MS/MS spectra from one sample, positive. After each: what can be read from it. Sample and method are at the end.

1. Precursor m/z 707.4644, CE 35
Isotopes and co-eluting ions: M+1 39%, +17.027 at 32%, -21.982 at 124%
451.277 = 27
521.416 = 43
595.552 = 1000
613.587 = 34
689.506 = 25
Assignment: Ion formula probably C38H69NaO8P+. This ion alone may not settle the call. Some main peaks are unassigned, so the spectrum may be mixed. RT = 2652 s

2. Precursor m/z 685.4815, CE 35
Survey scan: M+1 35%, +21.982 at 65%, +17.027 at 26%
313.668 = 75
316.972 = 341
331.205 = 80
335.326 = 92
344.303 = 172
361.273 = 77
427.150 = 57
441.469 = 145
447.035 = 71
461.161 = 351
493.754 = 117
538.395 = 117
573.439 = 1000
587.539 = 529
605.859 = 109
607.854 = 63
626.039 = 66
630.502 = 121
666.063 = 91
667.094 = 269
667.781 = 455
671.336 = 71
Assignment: Ion formula probably C38H70O8P+. A better scan would help confirm this. Some main peaks are unassigned, so the spectrum may be mixed. RT = 2654 s

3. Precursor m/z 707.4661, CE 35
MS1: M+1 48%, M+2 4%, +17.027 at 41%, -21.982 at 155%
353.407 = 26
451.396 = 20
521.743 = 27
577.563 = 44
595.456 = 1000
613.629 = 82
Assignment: Ion formula probably C38H69NaO8P+. This ion alone may not settle the call. RT = 2654 s

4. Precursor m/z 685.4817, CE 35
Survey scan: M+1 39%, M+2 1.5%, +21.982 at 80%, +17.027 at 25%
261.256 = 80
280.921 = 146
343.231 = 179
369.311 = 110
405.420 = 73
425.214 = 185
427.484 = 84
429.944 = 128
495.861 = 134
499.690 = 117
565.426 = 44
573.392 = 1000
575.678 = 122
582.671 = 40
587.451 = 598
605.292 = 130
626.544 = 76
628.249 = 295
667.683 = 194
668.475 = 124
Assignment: Ion formula probably C38H70O8P+. A better scan would help confirm this. RT = 2656 s

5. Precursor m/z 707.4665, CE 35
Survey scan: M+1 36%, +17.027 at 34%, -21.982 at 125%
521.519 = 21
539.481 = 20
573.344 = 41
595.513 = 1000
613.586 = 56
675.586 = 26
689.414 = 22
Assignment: Ion formula probably C38H69NaO8P+. This ion alone may not settle the call. Some main peaks are unassigned, so the spectrum may be mixed. RT = 2656 s

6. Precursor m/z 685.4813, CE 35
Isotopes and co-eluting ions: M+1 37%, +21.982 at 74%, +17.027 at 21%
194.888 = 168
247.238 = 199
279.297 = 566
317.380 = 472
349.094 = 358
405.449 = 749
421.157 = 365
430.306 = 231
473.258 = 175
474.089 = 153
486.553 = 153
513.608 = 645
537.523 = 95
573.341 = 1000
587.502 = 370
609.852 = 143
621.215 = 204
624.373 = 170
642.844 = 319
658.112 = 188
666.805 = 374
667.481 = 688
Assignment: Ion formula probably C38H70O8P+. A better scan would help confirm this. Some main peaks are unassigned, so the spectrum may be mixed. RT = 2658 s

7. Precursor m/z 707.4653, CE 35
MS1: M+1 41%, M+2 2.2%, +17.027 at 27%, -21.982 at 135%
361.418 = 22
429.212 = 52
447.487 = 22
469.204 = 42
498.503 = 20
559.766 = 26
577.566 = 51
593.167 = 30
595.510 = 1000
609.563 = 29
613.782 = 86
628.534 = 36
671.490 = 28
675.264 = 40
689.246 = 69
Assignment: Ion formula probably C38H69NaO8P+. This ion alone may not settle the call. Some main peaks are unassigned, so the spectrum may be mixed. RT = 2658 s

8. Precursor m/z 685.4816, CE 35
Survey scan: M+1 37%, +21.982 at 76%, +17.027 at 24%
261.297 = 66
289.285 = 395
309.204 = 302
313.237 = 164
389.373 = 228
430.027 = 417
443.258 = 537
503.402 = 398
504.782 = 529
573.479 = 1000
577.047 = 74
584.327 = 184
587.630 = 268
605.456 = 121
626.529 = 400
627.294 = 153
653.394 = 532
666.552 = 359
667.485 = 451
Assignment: Ion formula probably C38H70O8P+. A better scan would help confirm this. Some main peaks are unassigned, so the spectrum may be mixed. RT = 2660 s

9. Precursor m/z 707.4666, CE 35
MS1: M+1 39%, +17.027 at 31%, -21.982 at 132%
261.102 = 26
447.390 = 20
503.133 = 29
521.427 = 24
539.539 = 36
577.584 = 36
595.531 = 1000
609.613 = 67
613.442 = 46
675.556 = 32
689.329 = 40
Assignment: Ion formula probably C38H69NaO8P+. This ion alone may not settle the call. Some main peaks are unassigned, so the spectrum may be mixed. RT = 2660 s

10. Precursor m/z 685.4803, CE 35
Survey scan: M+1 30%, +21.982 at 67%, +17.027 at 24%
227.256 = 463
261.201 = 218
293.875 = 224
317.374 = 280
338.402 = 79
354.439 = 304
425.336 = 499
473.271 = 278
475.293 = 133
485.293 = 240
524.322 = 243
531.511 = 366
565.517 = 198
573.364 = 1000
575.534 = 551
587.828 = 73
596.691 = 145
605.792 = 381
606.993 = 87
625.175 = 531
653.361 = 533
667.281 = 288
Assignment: Ion formula probably C38H70O8P+. A better scan would help confirm this. Some main peaks are unassigned, so the spectrum may be mixed. RT = 2662 s

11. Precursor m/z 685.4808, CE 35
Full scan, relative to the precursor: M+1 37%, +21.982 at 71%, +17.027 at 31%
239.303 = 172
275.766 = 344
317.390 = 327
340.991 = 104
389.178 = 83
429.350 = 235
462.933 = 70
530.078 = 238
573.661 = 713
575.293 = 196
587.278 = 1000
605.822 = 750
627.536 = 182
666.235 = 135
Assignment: Ion formula probably C38H70O8P+. A better scan would help confirm this. Some main peaks are unassigned, so the spectrum may be mixed. RT = 2664 s

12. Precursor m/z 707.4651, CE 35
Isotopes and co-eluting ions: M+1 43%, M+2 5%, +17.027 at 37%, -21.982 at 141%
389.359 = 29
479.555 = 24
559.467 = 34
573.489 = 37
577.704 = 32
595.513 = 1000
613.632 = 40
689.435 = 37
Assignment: Ion formula probably C38H69NaO8P+. This ion alone may not settle the call. Some main peaks are unassigned, so the spectrum may be mixed. RT = 2664 s

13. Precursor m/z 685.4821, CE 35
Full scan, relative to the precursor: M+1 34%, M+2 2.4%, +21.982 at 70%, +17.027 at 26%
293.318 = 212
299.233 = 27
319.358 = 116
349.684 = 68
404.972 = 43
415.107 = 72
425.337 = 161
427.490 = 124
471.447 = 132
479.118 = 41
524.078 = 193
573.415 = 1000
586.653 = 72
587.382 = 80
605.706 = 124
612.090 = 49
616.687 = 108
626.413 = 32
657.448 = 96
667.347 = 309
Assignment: Ion formula probably C38H70O8P+. A better scan would help confirm this. RT = 2666 s

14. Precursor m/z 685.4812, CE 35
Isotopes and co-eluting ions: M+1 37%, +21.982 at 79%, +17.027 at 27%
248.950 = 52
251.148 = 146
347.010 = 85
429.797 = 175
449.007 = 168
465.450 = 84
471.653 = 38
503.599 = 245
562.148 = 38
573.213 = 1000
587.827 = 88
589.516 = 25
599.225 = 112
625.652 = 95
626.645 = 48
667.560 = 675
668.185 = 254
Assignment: Ion formula probably C38H70O8P+. A better scan would help confirm this. Some main peaks are unassigned, so the spectrum may be mixed. RT = 2668 s

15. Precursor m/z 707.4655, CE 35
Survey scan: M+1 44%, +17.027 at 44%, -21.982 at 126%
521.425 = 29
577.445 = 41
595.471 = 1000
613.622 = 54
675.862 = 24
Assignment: Ion formula probably C40H68O8P+. Confidence 0.52. RT = 2668 s.
Ranked candidates for C40H67O8P [M+H]+: 16% CCC=CCC=CCC=CCC=CCC=CCCCCCC(=O)OC(COC(=O)CCCCCCCC=CCCCC)COP(=O)(O)OC; 7% CCC=CCC=CCC=CCCCCCCCCCC(=O)OC(COC(=O)CCCCCC=CCC=CCC=CCC)COP(=O)(O)OC; 7% CCC=CCC=CCC=CCC=CCCCCCCC(=O)OC(COC(=O)CCCCCCCC=CCC=CCCC)COP(=O)(O)OC; 6% CCC=CCC=CCC=CCCCCCCCC(=O)OCC(COP(=O)(O)OC)OC(=O)CCCCCCCC=CCC=CCC=CCC; 5% CCC=CCC=CCC=CCC=CCCCCC(=O)OC(COC(=O)CCCCCCCC=CCC=CCCCCC)COP(=O)(O)OC; 59% none of these
Assigned peaks: 595.471 C39H63O4+

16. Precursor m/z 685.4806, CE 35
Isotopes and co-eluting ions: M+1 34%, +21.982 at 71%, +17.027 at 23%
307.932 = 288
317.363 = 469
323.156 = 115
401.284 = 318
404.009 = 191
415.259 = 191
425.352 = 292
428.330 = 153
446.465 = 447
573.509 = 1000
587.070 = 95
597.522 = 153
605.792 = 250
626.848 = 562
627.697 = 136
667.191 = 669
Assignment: Ion formula probably C38H70O8P+. A better scan would help confirm this. Some main peaks are unassigned, so the spectrum may be mixed. RT = 2670 s

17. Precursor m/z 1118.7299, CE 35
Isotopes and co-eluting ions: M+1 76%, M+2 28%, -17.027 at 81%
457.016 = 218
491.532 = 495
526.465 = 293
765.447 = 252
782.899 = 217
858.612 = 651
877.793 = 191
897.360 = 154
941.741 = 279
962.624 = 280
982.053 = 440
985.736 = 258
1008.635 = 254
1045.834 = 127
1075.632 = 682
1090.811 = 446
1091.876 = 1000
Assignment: Ion formula probably C60H96N9O11+. This ion alone may not settle the call. Some main peaks are unassigned, so the spectrum may be mixed. RT = 2685 s

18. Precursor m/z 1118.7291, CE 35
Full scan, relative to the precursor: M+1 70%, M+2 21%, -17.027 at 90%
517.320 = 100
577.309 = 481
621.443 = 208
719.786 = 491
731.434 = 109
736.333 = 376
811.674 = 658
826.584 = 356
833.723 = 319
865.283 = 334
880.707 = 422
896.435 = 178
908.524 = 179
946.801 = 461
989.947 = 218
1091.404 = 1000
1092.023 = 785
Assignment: Ion formula probably C60H96N9O11+. This ion alone may not settle the call. Some main peaks are unassigned, so the spectrum may be mixed. RT = 2686 s

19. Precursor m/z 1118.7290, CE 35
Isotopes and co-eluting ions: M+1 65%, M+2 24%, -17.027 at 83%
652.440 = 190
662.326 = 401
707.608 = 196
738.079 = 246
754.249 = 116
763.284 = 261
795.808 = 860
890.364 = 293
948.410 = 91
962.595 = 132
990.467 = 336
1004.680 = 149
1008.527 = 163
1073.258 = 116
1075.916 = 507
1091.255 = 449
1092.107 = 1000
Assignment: Ion formula probably C60H96N9O11+. This ion alone may not settle the call. Some main peaks are unassigned, so the spectrum may be mixed. RT = 2689 s

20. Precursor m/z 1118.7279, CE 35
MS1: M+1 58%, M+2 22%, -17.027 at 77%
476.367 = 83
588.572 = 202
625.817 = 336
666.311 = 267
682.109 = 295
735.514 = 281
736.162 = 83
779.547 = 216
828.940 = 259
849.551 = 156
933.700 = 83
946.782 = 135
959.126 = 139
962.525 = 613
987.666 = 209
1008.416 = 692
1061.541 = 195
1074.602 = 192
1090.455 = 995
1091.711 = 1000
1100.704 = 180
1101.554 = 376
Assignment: Ion formula probably C60H96N9O11+. This ion alone may not settle the call. Some main peaks are unassigned, so the spectrum may be mixed. RT = 2691 s

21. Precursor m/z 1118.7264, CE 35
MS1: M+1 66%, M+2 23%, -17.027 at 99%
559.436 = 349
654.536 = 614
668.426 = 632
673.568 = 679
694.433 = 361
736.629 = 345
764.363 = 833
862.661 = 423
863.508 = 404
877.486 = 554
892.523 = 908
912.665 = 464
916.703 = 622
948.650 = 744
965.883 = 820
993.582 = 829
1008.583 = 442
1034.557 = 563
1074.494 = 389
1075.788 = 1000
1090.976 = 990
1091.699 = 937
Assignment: Ion formula probably C60H96N9O11+. This ion alone may not settle the call. Confidence 0.74. RT = 2695 s.
Assigned peaks: 764.363 C38H50N7O10+; 877.486 C45H65N8O10+

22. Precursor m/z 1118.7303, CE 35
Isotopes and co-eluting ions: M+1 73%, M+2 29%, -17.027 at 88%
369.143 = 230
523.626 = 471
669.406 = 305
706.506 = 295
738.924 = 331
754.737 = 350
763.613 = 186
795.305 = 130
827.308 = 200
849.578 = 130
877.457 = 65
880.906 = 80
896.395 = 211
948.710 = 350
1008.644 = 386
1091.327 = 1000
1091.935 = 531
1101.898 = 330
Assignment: Ion formula probably C60H96N9O11+. This ion alone may not settle the call. Some main peaks are unassigned, so the spectrum may be mixed. RT = 2697 s

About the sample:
Study organism: Brassica oleracea var. capitata
Instrument: LTQ-FT (Thermo Fisher Scientific)
Sample metadata: tissue: leaf; organism: Brassica oleracea var. capitata; cultivar: Hatukoi
Title: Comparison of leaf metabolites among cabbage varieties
